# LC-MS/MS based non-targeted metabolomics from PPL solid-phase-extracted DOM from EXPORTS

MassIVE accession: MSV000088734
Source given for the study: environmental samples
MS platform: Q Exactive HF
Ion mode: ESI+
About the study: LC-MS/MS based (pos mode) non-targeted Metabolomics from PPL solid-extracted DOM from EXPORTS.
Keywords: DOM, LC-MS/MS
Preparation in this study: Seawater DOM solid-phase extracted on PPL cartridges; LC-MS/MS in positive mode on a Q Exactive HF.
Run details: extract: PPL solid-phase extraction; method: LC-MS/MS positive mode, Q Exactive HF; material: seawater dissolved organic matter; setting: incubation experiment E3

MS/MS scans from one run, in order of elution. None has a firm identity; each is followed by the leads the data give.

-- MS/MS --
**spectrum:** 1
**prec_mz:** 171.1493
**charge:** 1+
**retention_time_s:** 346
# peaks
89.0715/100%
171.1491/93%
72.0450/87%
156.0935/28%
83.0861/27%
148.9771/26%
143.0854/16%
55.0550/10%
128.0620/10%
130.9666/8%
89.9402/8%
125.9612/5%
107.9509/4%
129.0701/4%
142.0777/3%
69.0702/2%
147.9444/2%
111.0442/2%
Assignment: Tentatively 3-Cyclohexyl-1,1-dimethylurea, CN(C)C(=O)NC1CCCCC1 (C9H18N2O, [M+H]+). Confidence 0.55.
Annotated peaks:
  55.0550 C4H7+
  72.0450 C3H6NO+
  83.0861 C6H11+
  89.0715 C3H9N2O+
  171.1491 C9H19N2O+ (precursor)
Possible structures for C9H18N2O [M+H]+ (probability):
  3-Cyclohexyl-1,1-dimethylurea, CN(C)C(=O)NC1CCCCC1 (55%)
  not listed (45%)

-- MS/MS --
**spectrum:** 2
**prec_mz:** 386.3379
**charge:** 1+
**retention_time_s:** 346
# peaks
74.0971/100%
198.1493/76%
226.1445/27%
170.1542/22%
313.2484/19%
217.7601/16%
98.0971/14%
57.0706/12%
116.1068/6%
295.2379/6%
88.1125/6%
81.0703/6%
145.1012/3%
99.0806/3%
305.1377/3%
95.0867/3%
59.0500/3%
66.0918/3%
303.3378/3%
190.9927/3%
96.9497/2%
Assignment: Formula candidates: C21H44N3O3+ (55% of fragment height). The first would be C21H43N3O3 as [M+H]+. Assuming C21H44N3O3+: fragments: 198.1493 C11H20NO2+, 170.1542 C10H20NO+, 116.1068 C6H14NO+, 98.0971 C6H12N+, 88.1125 C5H14N+, 81.0703 C6H9+, 74.0971 C4H12N+, 57.0706 C4H9+.

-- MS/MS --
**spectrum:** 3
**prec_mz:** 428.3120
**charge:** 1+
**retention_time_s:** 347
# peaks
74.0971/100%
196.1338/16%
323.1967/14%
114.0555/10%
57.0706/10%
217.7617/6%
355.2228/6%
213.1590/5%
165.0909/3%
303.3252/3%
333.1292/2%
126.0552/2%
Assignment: Tentative composition C22H42N3O5+. Another ion of the same compound would help confirm this. Confidence 0.72.
Annotated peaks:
  57.0706 C4H9+
  74.0971 C4H12N+
  114.0555 C5H8NO2+
  196.1338 C11H18NO2+
